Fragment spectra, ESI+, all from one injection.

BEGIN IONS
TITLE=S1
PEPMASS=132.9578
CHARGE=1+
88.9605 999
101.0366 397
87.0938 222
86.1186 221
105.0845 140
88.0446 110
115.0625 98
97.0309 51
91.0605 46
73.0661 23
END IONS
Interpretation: Likely inorganic or metal-containing ion. This scan alone may not settle the call. Elutes at 468 s.

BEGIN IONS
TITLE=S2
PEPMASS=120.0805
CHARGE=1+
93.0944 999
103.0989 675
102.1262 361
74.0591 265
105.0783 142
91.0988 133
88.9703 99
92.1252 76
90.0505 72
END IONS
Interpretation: Tentative composition C8H10N+. This scan alone may not settle the call. Some main peaks are unassigned, so the spectrum may be mixed. Elutes at 469 s.

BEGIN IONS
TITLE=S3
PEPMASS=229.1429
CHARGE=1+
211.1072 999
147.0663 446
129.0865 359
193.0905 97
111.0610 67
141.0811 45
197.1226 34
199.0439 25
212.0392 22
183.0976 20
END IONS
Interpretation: Ion formula C12H21O4+; adduct and structure open. This scan alone may not settle the call. Some main peaks are unassigned, so the spectrum may be mixed. Elutes at 494 s.

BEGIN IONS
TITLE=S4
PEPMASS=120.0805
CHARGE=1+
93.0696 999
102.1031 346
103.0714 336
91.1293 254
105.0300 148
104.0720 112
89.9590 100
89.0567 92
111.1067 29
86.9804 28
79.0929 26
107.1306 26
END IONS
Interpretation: Tentative composition C8H10N+. This scan alone may not settle the call. Some main peaks are unassigned, so the spectrum may be mixed. Elutes at 500 s.

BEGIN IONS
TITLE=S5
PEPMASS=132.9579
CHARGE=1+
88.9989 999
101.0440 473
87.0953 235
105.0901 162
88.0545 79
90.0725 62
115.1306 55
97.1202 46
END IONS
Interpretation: Likely inorganic or metal-containing ion. This scan alone may not settle the call. Elutes at 502 s.

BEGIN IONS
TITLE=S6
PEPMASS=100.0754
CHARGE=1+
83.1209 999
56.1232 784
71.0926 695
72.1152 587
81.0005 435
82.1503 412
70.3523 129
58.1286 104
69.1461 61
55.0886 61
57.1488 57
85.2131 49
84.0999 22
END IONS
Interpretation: Ion formula C5H10NO+; adduct and structure open. This scan alone may not settle the call. Some main peaks are unassigned, so the spectrum may be mixed. Elutes at 511 s.

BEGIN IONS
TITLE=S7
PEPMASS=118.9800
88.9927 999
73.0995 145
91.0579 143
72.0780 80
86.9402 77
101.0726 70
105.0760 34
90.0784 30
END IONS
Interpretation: Likely inorganic or metal-containing ion. This scan alone may not settle the call. Elutes at 511 s.

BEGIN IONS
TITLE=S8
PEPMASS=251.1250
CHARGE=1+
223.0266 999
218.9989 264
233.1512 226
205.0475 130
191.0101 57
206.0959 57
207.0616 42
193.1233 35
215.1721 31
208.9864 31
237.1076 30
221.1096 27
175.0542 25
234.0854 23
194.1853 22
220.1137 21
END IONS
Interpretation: Tentative composition C12H20NaO4+. This ion alone may not settle the call. Some main peaks are unassigned, so the spectrum may be mixed. Elutes at 523 s.

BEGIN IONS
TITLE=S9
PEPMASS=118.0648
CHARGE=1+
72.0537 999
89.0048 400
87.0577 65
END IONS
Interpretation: Tentative composition C8H8N+. This scan alone may not settle the call. Some main peaks are unassigned, so the spectrum may be mixed. Elutes at 532 s.

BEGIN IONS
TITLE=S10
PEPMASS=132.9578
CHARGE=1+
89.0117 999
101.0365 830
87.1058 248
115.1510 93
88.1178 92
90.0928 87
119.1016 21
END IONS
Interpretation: Likely inorganic or metal-containing ion. This scan alone may not settle the call. Elutes at 544 s.

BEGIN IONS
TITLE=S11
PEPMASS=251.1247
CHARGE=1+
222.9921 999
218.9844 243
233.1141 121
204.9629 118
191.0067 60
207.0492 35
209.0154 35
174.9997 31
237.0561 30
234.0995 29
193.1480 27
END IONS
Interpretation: Ion formula C12H20NaO4+; adduct and structure open. This ion alone may not settle the call. Some main peaks are unassigned, so the spectrum may be mixed. Elutes at 544 s.

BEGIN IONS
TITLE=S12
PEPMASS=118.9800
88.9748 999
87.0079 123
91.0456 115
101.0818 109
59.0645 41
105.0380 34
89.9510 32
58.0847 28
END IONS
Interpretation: Likely inorganic or metal-containing ion. This scan alone may not settle the call. Elutes at 547 s.

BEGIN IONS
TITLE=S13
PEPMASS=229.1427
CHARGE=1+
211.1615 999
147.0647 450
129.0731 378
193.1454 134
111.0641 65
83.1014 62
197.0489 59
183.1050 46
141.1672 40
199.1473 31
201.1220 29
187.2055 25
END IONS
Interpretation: Tentative composition C12H21O4+. This scan alone may not settle the call. Some main peaks are unassigned, so the spectrum may be mixed. Elutes at 554 s.

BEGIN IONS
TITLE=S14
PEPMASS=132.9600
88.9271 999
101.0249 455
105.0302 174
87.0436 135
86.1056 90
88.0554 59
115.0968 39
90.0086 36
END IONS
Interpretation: Likely inorganic or metal-containing ion. This scan alone may not settle the call. Elutes at 564 s.

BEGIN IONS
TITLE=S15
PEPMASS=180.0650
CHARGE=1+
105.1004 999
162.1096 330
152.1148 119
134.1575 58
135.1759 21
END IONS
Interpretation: Ion formula C9H10NO3+; adduct and structure open. This scan alone may not settle the call. Some main peaks are unassigned, so the spectrum may be mixed. Elutes at 565 s.

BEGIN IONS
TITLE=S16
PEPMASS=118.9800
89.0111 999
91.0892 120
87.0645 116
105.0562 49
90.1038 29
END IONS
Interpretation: Likely inorganic or metal-containing ion. This scan alone may not settle the call. Elutes at 573 s.

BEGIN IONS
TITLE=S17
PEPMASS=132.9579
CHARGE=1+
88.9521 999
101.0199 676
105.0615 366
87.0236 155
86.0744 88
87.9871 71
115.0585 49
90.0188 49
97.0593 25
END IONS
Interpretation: Likely inorganic or metal-containing ion. This scan alone may not settle the call. Elutes at 585 s.

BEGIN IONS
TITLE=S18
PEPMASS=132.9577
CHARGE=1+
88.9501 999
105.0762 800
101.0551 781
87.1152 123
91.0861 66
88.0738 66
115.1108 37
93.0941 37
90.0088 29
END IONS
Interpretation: Likely inorganic or metal-containing ion. This scan alone may not settle the call. Elutes at 621 s.

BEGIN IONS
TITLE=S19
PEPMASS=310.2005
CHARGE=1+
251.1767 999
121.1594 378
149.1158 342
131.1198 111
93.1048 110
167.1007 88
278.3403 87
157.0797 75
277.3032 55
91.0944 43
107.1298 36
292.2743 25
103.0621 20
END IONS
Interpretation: Tentative composition C15H29NNaO4+. This ion alone may not settle the call. Some main peaks are unassigned, so the spectrum may be mixed. Elutes at 623 s.

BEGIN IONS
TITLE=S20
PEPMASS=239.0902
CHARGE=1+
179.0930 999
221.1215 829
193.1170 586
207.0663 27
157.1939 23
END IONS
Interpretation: Tentative composition C12H15O5+. This scan alone may not settle the call. Some main peaks are unassigned, so the spectrum may be mixed. Elutes at 627 s.

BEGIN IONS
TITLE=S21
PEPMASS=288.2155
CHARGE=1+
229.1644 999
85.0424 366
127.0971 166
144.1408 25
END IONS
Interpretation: Tentative composition C15H30NO4+. This scan alone may not settle the call. Some main peaks are unassigned, so the spectrum may be mixed. Elutes at 634 s.

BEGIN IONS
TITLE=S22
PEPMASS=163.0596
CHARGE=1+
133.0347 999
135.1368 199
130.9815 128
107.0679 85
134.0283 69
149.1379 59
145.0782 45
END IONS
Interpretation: Tentative composition C6H11O5+. This scan alone may not settle the call. Some main peaks are unassigned, so the spectrum may be mixed. Elutes at 635 s.

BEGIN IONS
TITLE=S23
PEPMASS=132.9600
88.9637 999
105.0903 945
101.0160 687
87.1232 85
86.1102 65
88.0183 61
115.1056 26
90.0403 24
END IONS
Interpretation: Likely inorganic or metal-containing ion. This scan alone may not settle the call. Elutes at 650 s.

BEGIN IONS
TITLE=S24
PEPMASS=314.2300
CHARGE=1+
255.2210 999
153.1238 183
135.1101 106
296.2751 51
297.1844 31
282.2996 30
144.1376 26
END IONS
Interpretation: Tentative composition C17H32NO4+. This scan alone may not settle the call. Elutes at 653 s.

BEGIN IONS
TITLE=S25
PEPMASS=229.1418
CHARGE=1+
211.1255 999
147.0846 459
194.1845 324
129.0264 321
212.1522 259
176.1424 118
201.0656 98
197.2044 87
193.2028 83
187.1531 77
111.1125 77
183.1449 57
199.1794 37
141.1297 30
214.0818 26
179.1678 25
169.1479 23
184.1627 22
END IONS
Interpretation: Tentative composition C12H21O4+. This scan alone may not settle the call. Some main peaks are unassigned, so the spectrum may be mixed. Elutes at 664 s.

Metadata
Organism: Homo sapiens
MS platform: LTQ Orbitrap Velos (Thermo Scientific)
Material: maternal plasma
Title: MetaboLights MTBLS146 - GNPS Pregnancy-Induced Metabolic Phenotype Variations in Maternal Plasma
